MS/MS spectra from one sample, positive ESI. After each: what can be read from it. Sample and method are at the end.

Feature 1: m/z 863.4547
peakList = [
    (85.0805, 729),
    (124.9992, 742),
    (137.0530, 713),
    (184.0727, 2850, "C9H12O4+•"),
    (271.7354, 702),
    (365.1599, 1349, "C19H25O7+"),
    (367.2269, 1481, "C24H31O3+"),
    (393.1566, 1319),
    (393.2431, 772, "C26H33O3+"),
    (395.2175, 3864),
    (521.2980, 2216),
    (522.3006, 1132),
    (575.6197, 714),
    (691.4434, 788, "C39H63O10+"),
    (693.4275, 4828),
    (694.4305, 2200),
    (735.4434, 1868, "C42H64NaO9+"),
    (737.2886, 1979),
    (737.4222, 10000, "C41H62NaO10+"),
    (738.2902, 1221),
    (738.4272, 5282),
    (765.4466, 730)
]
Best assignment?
Ion C47H68NaO13+, likely [M+Na]+ of C47H68O13; structure open. Another ion of the same compound would help confirm this. RT = 21.0 min

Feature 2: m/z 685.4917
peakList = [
    (69.0699, 1451, "C5H9+"),
    (81.0703, 1033, "C6H9+"),
    (83.0859, 1412, "C6H11+"),
    (91.0546, 1462, "C7H7+"),
    (93.0701, 1047, "C7H9+"),
    (94.0651, 3398, "C6H8N+"),
    (95.0852, 2144, "C7H11+"),
    (97.1010, 2131, "C7H13+"),
    (105.0701, 1248, "C8H9+"),
    (133.1013, 1125, "C10H13+"),
    (181.1590, 4810, "C12H21O+"),
    (272.2372, 2097, "C19H30N+"),
    (273.2220, 1918, "C19H29O+"),
    (278.2502, 1055),
    (290.2485, 8784, "C19H32NO+"),
    (328.2688, 1154),
    (330.2822, 991),
    (524.4626, 4526),
    (526.3988, 1059),
    (526.4780, 10000),
    (542.4722, 1449),
    (544.4883, 1073)
]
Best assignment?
The ion is C37H70N2O7P+. Likely class: Organic phosphoric acids and derivatives. This scan alone may not settle the call. RT = 20.9 min

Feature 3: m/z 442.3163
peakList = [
    (57.0697, 289),
    (59.0490, 798, "C3H7O+"),
    (71.0854, 1399, "C5H11+"),
    (85.1011, 1121, "C6H13+"),
    (87.0440, 820, "C4H7O2+"),
    (117.0546, 10000, "C5H9O3+"),
    (118.0579, 446),
    (121.0648, 1321, "C8H9O+"),
    (135.0806, 426, "C9H11O+"),
    (147.0806, 232),
    (165.0912, 815, "C10H13O2+"),
    (247.2059, 1088, "C17H27O+"),
    (291.2323, 554, "C19H31O2+")
]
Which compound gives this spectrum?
Tentatively CCCCCCCCCc1ccc(OCCOCCOCCOCC(=O)OC)cc1 or a related isomer (C24H40O6, [M+NH4]+). Likely class: Phenol ethers. RT = 20.4 min.
Possible structures for C24H40O6 [M+NH4]+ (probability): CCCCCCCCCc1ccc(OCCOCCOCCOCC(=O)OC)cc1, p=43%; CCCCCCC(C)(C)c1ccc(OCCOCCOCCOCC(=O)OC)cc1 (in silico), p=4%; other, p=53%

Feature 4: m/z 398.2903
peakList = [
    (57.0697, 503, "C4H9+"),
    (59.0490, 773, "C3H7O+"),
    (71.0854, 2100, "C5H11+"),
    (85.1010, 1783, "C6H13+"),
    (87.0439, 202),
    (117.0546, 10000, "C5H9O3+"),
    (118.0579, 389),
    (121.0648, 848, "C8H9O+"),
    (133.0648, 902, "C9H9O+"),
    (135.0806, 568, "C9H11O+"),
    (149.0598, 264),
    (149.0962, 1404, "C10H13O+"),
    (165.0911, 215),
    (177.0912, 688, "C11H13O2+"),
    (247.2058, 388),
    (255.1228, 237)
]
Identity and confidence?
Tentatively methyl 2-[2-[2-(4-nonylphenoxy)ethoxy]ethoxy]acetate, CCCCCCCCCc1ccc(OCCOCCOCC(=O)OC)cc1 or a related isomer (C22H36O5, [M+NH4]+). RT = 20.4 min

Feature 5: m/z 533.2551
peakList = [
    (433.2390, 279),
    (460.2258, 908),
    (461.2326, 1208, "C30H29N4O+"),
    (471.2551, 269),
    (476.2637, 241),
    (477.2735, 214),
    (487.2529, 339),
    (489.2716, 241),
    (500.2209, 751),
    (505.2617, 902),
    (515.1491, 535),
    (515.1826, 873),
    (515.2444, 10000, "C33H31N4O2+"),
    (516.2482, 903),
    (518.2357, 365),
    (533.2551, 4753, "C33H33N4O3+ precursor")
]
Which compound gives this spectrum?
Ion C33H33N4O3+, likely [M+H]+ of C33H32N4O3; structure open. Likely class: Tetrapyrroles and derivatives. RT = 21.2 min

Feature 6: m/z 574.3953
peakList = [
    (57.0698, 202),
    (59.0490, 848, "C3H7O+"),
    (71.0854, 1035, "C5H11+"),
    (85.1011, 950, "C6H13+"),
    (87.0439, 619, "C4H7O2+"),
    (89.0596, 326),
    (117.0546, 10000, "C5H9O3+"),
    (121.0649, 1035, "C8H9O+"),
    (135.0808, 257),
    (147.0807, 449, "C10H11O+"),
    (161.0810, 510, "C7H13O4+"),
    (163.1123, 358),
    (165.0913, 472, "C10H13O2+"),
    (247.2061, 2258, "C17H27O+"),
    (291.2324, 1132, "C19H31O2+")
]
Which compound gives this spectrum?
Tentatively CCCCCCCCCc1ccc(OCCOCCOCCOCCOCCOCCOCC(=O)OC)cc1 or a related isomer (C30H52O9, [M+NH4]+). Likely class: Phenol ethers. RT = 20.2 min.
Possible structures for C30H52O9 [M+NH4]+ (probability): CCCCCCCCCc1ccc(OCCOCCOCCOCCOCCOCCOCC(=O)OC)cc1, p=41%; CCCCCCCCCc1ccc(OCCOCCOCCOCCOCCOCCOCCC(=O)O)cc1, p=19%; other, p=40%

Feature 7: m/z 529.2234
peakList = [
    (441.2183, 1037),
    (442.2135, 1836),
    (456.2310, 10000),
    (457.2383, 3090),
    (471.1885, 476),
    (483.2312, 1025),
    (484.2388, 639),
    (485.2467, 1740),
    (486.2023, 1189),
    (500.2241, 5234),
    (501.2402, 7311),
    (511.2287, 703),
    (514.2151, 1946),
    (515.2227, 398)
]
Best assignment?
Ion formula probably C33H29N4O3+. This scan alone may not settle the call. RT = 22.1 min

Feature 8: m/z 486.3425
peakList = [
    (57.0697, 225),
    (59.0490, 769, "C3H7O+"),
    (71.0854, 1267, "C5H11+"),
    (85.1011, 949, "C6H13+"),
    (87.0440, 341),
    (117.0546, 10000, "C5H9O3+"),
    (121.0648, 1691, "C8H9O+"),
    (135.0806, 514, "C9H11O+"),
    (147.0805, 415, "C10H11O+"),
    (161.0814, 338),
    (163.1120, 403, "C11H15O+"),
    (165.0912, 756, "C10H13O2+"),
    (247.2060, 1895, "C17H27O+"),
    (291.2319, 789, "C19H31O2+")
]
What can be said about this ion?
Tentatively CCCCCCCCCc1ccc(OCCOCCOCCOCCOCC(=O)OC)cc1 or a related isomer (C26H44O7, [M+NH4]+). RT = 20.3 min.
Possible structures for C26H44O7 [M+NH4]+ (probability): CCCCCCCCCc1ccc(OCCOCCOCCOCCOCC(=O)OC)cc1, p=27%; other, p=73%

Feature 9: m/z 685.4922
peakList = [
    (69.0698, 487, "C5H9+"),
    (82.0649, 555, "C5H8N+"),
    (83.0855, 613, "C6H11+"),
    (91.0545, 417, "C7H7+"),
    (93.0701, 416, "C7H9+"),
    (94.0652, 3628, "C6H8N+"),
    (95.0857, 401, "C7H11+"),
    (97.1009, 1053, "C7H13+"),
    (111.1170, 344),
    (133.1017, 463, "C10H13+"),
    (143.0855, 413, "C11H11+"),
    (161.0965, 482, "C11H13O+"),
    (181.1590, 6279, "C12H21O+"),
    (245.2287, 401),
    (272.2378, 1313, "C19H30N+"),
    (273.2220, 1520, "C19H29O+"),
    (290.2484, 4963, "C19H32NO+"),
    (330.2818, 450),
    (526.3646, 512, "C29H53NO5P+"),
    (526.3987, 842),
    (526.4625, 10000, "C35H60NO2+"),
    (544.4894, 801)
]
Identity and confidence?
Probably PE-Cer 35:4;O3, C37H69N2O7P, as [M+H]+. RT = 21.1 min

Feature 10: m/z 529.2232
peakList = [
    (441.2090, 1034, "C32H27NO+•"),
    (442.2150, 1955),
    (443.2180, 431),
    (455.2227, 533, "C31H27N4+"),
    (456.1515, 517),
    (456.1790, 756),
    (456.2312, 10000, "C31H28N4+•"),
    (457.1842, 450),
    (457.2362, 5637),
    (458.2436, 1295),
    (469.2157, 323),
    (470.2111, 374),
    (483.2190, 941, "C32H27N4O+"),
    (484.2233, 388),
    (485.2346, 1329, "C32H29N4O+"),
    (486.2227, 350),
    (501.2303, 1738),
    (502.2331, 715),
    (511.2283, 848),
    (512.2324, 362),
    (514.2164, 731),
    (515.2232, 286)
]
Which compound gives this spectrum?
Tentatively Cc1cc(C)c(-c2c3nc(cc4nc(cc5[nH]c(c6c7[nH]c2cc7C(=O)OC6=O)CC5(C)C)C=C4)C=C3)c(C)c1 or a related isomer (C33H28N4O3, [M+H]+). RT = 22.0 min.
Possible structures for C33H28N4O3 [M+H]+ (probability): Cc1cc(C)c(-c2c3nc(cc4nc(cc5[nH]c(c6c7[nH]c2cc7C(=O)OC6=O)CC5(C)C)C=C4)C=C3)c(C)c1, p=30%; C=CC1=C(C)C2=NC1=CC1=NC(=CC3=NC4=C(C(=O)OC(=O)C4=C3C)C3=NC(=C2)C(C)=C3C=CC)C(CC)=C1C (in silico), p=3%; other, p=67%

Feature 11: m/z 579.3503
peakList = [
    (111.0056, 1345, "C3H4NaO3+"),
    (111.0418, 1268, "C4H8NaO2+"),
    (155.0314, 5356, "C5H8NaO4+"),
    (155.0673, 1493, "C6H12NaO3+"),
    (172.0348, 940),
    (183.0626, 1436, "C7H12NaO4+"),
    (199.0578, 6019, "C7H12NaO5+"),
    (199.0934, 1435, "C8H16NaO4+"),
    (216.0604, 2042),
    (227.0885, 4245, "C9H16NaO5+"),
    (229.0698, 1052, "C10H13O6+"),
    (243.0840, 2389, "C9H16NaO6+"),
    (243.1218, 922, "C12H19O5+"),
    (271.1517, 2620, "C12H24NaO5+"),
    (287.1122, 1123, "C13H19O7+"),
    (287.1474, 1739),
    (315.1413, 4045, "C13H24NaO7+"),
    (331.1365, 1575, "C13H24NaO8+"),
    (359.1731, 1088),
    (453.2094, 2273, "C21H34NaO9+"),
    (493.2407, 10000, "C24H38NaO9+"),
    (494.2455, 2198)
]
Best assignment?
Tentatively CCCCCCCCCc1ccc(OCCOCCOCCOCCOCCOCCOCC(=O)OC)cc1 or a related isomer (C30H52O9, [M+Na]+). Likely class: Phenol ethers. Another ion of the same compound would help confirm this. RT = 20.2 min

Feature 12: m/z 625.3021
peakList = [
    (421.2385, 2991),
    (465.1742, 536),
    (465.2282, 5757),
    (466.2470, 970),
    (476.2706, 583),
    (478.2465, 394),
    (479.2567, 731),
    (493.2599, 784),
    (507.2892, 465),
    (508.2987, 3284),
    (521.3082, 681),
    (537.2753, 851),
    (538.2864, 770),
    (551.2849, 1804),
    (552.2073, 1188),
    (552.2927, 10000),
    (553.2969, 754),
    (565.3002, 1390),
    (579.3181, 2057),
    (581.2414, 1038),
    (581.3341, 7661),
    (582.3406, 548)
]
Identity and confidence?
Ion formula probably C36H41N4O6+. This scan alone may not settle the call. RT = 20.2 min

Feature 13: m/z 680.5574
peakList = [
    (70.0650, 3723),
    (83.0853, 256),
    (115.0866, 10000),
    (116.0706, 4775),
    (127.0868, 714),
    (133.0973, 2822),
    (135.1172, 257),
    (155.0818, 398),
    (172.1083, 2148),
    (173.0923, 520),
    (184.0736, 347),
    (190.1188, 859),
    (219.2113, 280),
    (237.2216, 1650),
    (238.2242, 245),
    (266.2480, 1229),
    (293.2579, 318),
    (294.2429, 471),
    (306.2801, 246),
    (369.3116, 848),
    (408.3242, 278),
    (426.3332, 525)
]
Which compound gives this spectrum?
By mass alone: 173.0923 C7H13N2O3+, 172.1083 C7H14N3O2+, 133.0973 C5H13N2O2+, 127.0868 C6H11N2O+, 116.0706 C5H10NO2+, 115.0866 C5H11N2O+, 70.0650 C4H8N+. Tentative formulas, best first: C39H74N3O6+ 0.21. RT = 20.3 min

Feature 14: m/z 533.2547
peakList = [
    (461.2437, 303),
    (471.2556, 258),
    (487.2551, 270),
    (500.2211, 663),
    (501.2257, 297),
    (505.2627, 849),
    (506.2651, 298),
    (515.1495, 602),
    (515.1835, 919),
    (515.2448, 10000, "C33H31N4O2+"),
    (515.3405, 268),
    (516.1857, 321),
    (516.2629, 3591),
    (518.2321, 349),
    (533.2552, 2659, "C33H33N4O3+ precursor")
]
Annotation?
Ion formula probably C33H33N4O3+. RT = 21.3 min.
Possible structures for C33H32N4O3 [M+H]+ (probability): C=CC1=C(C)C2=NC1=CC1=NC(=CC3=C(C)C4=C(O)C5(O)C(=O)CCC6C(=C5C4=N3)NC(=C2)C6C)C(CC)=C1C, p=12%; C=CC1=C(C)C2=NC1=CC1=NC(=CC3=NC4=C5C6=NC(=C2)C(C)C6CCCC5(O)OC(=O)C4=C3C)C(CC)=C1C (in silico), p=3%; other, p=85%

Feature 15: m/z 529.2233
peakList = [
    (81.0703, 420, "C6H9+"),
    (95.0859, 439, "C7H11+"),
    (441.2179, 929),
    (442.2267, 1455, "C31H28N3+"),
    (455.2361, 411),
    (456.1789, 632),
    (456.2318, 10000, "C31H28N4+•"),
    (457.2379, 3143),
    (482.2252, 456),
    (483.2215, 972),
    (484.2398, 474),
    (485.2365, 1345),
    (486.2142, 433),
    (500.2341, 988),
    (501.2424, 2815),
    (511.2282, 810),
    (514.2173, 1316)
]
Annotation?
Ion formula probably C33H29N4O3+. RT = 22.1 min.
Possible structures for C33H28N4O3 [M+H]+ (probability): Cc1cc(C)c(-c2c3nc(cc4nc(cc5[nH]c(c6c7[nH]c2cc7C(=O)OC6=O)CC5(C)C)C=C4)C=C3)c(C)c1, p=35%; other, p=65%

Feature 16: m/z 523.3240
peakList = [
    (81.0697, 684, "C6H9+"),
    (83.0855, 810, "C6H11+"),
    (95.0854, 1410, "C7H11+"),
    (97.1012, 731, "C7H13+"),
    (109.1009, 949, "C8H13+"),
    (135.1167, 788, "C10H15+"),
    (159.0654, 3035, "C7H11O4+"),
    (181.0473, 1687, "C7H10NaO4+"),
    (247.2420, 547, "C18H31+"),
    (265.2531, 1652, "C18H33O+"),
    (305.2451, 681, "C18H34NaO2+"),
    (365.2670, 3811, "C20H38NaO4+"),
    (366.2700, 733),
    (381.3003, 7778, "C23H41O4+"),
    (382.3030, 1824),
    (403.2825, 4109, "C23H40NaO4+"),
    (404.2854, 821),
    (463.2501, 845),
    (463.3034, 10000, "C25H44NaO6+"),
    (464.3071, 2615),
    (478.2691, 844),
    (494.2802, 638)
]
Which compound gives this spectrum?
Ion C27H48NaO8+, likely [M+Na]+ of C27H48O8; structure open. RT = 21.4 min.
Possible structures for C27H48O8 [M+Na]+ (probability): 2,3-diacetyloxypropyl 12-acetyloxyoctadecanoate, CCCCCCC(CCCCCCCCCCC(=O)OCC(COC(C)=O)OC(C)=O)OC(C)=O, p=30%; 1,3-diacetyloxypropan-2-yl 12-acetyloxyoctadecanoate, CCCCCCC(CCCCCCCCCCC(=O)OC(COC(C)=O)COC(C)=O)OC(C)=O, p=13%; CCCCCCCC(CCCCCCCCCC(=O)OCC(COC(C)=O)OC(C)=O)OC(C)=O, p=10%; 2,3-diacetyloxypropyl 10-acetyloxyoctadecanoate, CCCCCCCCC(CCCCCCCCC(=O)OCC(COC(C)=O)OC(C)=O)OC(C)=O, p=5%; 2,3-diacetyloxypropyl 3-acetyloxyoctadecanoate, CCCCCCCCCCCCCCCC(CC(=O)OCC(COC(C)=O)OC(C)=O)OC(C)=O, p=4%; other, p=38%

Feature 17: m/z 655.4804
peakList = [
    (67.0542, 5508, "C5H7+"),
    (79.0543, 2610, "C6H7+"),
    (81.0698, 7119, "C6H9+"),
    (83.0853, 2242, "C6H11+"),
    (93.0699, 4873, "C7H9+"),
    (95.0855, 7471, "C7H11+"),
    (107.0855, 2146, "C8H11+"),
    (109.1012, 6069, "C8H13+"),
    (119.0858, 2235, "C9H11+"),
    (121.1013, 2783, "C9H13+"),
    (123.1170, 3850, "C9H15+"),
    (131.0856, 2754, "C10H11+"),
    (133.1009, 2386, "C10H13+"),
    (243.2124, 2500),
    (252.2321, 2637, "C16H30NO+"),
    (258.2221, 3896, "C18H28N+"),
    (260.2379, 10000, "C18H30N+"),
    (278.2489, 3652),
    (330.2785, 2277, "C22H36NO+"),
    (348.2907, 3171, "C22H38NO2+"),
    (494.4372, 2900),
    (512.4631, 4690)
]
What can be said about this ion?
Ion C36H68N2O6P+, likely [M+H]+ of C36H67N2O6P; structure open. This scan alone may not settle the call. RT = 21.4 min

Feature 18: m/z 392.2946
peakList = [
    (57.0698, 132),
    (158.0967, 206, "C11H12N+"),
    (173.1202, 487),
    (263.1438, 201),
    (280.1701, 4895, "C19H22NO+"),
    (281.1734, 1240),
    (293.1780, 185),
    (320.2014, 243, "C22H26NO+"),
    (335.2248, 448),
    (336.2327, 5117, "C23H30NO+"),
    (337.2361, 1776),
    (362.2481, 221, "C25H32NO+"),
    (367.2148, 125),
    (377.2720, 176),
    (392.2954, 10000, "C27H38NO+ precursor")
]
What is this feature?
Ion C27H38NO+, likely [M+H]+ of C27H37NO; structure open. RT = 21.7 min

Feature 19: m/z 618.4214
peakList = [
    (57.0698, 220),
    (59.0490, 904, "C3H7O+"),
    (71.0854, 948, "C5H11+"),
    (85.1011, 839, "C6H13+"),
    (87.0440, 587, "C4H7O2+"),
    (89.0597, 389),
    (117.0547, 10000, "C5H9O3+"),
    (118.0580, 375),
    (121.0649, 931, "C8H9O+"),
    (133.0861, 249),
    (135.0806, 207),
    (147.0805, 674, "C10H11O+"),
    (149.0964, 307),
    (161.0811, 477, "C7H13O4+"),
    (165.0912, 500, "C10H13O2+"),
    (247.2060, 2402, "C17H27O+"),
    (248.2092, 365),
    (291.2323, 1222, "C19H31O2+"),
    (292.2357, 220),
    (559.2564, 386)
]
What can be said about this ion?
Tentatively CCCCCCCCCc1ccc(OCCOCCOCCOCCOCCOCCOCCOCC(=O)OC)cc1 or a related isomer (C32H56O10, [M+NH4]+). Likely class: Phenol ethers. RT = 20.2 min.
Possible structures for C32H56O10 [M+NH4]+ (probability): CCCCCCCCCc1ccc(OCCOCCOCCOCCOCCOCCOCCOCC(=O)OC)cc1, p=35%; CCCCCCCCCc1ccc(OCCOCCOCCOCCOCCOCCOCCOCCC(=O)O)cc1, p=7%; other, p=58%

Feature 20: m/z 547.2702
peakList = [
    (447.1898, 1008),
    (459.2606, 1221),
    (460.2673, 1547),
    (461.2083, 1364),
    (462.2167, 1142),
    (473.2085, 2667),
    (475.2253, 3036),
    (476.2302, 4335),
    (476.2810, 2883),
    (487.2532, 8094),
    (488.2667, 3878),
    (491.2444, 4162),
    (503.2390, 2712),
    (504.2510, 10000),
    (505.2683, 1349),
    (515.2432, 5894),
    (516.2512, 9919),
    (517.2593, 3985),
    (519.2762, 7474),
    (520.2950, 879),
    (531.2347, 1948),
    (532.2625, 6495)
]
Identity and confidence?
Losses from the precursor: CO to 519.2762, CH2O to 517.2593, CH4O to 515.2432. RT = 22.1 min

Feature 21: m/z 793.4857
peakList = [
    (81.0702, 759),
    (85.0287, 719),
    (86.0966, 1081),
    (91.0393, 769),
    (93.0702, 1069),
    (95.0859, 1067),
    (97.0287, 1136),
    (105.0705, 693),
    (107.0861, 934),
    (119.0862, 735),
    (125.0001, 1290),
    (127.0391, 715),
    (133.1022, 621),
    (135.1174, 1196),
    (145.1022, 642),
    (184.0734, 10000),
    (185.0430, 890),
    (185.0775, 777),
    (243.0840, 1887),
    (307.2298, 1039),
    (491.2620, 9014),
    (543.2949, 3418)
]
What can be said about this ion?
By mass alone: 127.0391 C6H7O3+, 97.0287 C5H5O2+, 95.0859 C7H11+, 93.0702 C7H9+, 91.0393 C3H7O3+, 86.0966 C5H12N+, 85.0287 C4H5O2+, 81.0702 C6H9+. RT = 21.9 min

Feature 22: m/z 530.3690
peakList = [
    (57.0698, 280),
    (59.0490, 866, "C3H7O+"),
    (71.0854, 979, "C5H11+"),
    (85.1011, 809, "C6H13+"),
    (87.0439, 450, "C4H7O2+"),
    (89.0597, 322),
    (117.0546, 10000, "C5H9O3+"),
    (118.0580, 439),
    (121.0649, 1217, "C8H9O+"),
    (135.0806, 428, "C9H11O+"),
    (147.0806, 462, "C10H11O+"),
    (161.0811, 437, "C7H13O4+"),
    (163.1120, 230),
    (165.0912, 659, "C10H13O2+"),
    (247.2059, 2003, "C17H27O+"),
    (248.2091, 357),
    (291.2323, 1099, "C19H31O2+"),
    (489.2282, 383)
]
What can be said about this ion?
Tentatively CCCCCCCCCc1ccc(OCCOCCOCCOCCOCCOCC(=O)OC)cc1 or a related isomer (C28H48O8, [M+NH4]+). RT = 20.2 min.
Possible structures for C28H48O8 [M+NH4]+ (probability): CCCCCCCCCc1ccc(OCCOCCOCCOCCOCCOCC(=O)OC)cc1, p=27%; CCCCCCC(C)(C)c1ccc(OCCOCCOCCOCCOCCOCC(=O)OC)cc1 (in silico), p=9%; other, p=64%

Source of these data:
Source given for the study: environmental samples
Acquired on: Q Exactive
Preparation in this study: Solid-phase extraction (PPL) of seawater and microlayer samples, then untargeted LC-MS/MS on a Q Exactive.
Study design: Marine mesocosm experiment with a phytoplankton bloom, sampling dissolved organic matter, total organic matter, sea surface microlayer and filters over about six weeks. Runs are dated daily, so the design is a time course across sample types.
Sample metadata: extract: solid-phase extraction (PPL); setting: seaspray mesocosm; material: total organic matter
Dataset: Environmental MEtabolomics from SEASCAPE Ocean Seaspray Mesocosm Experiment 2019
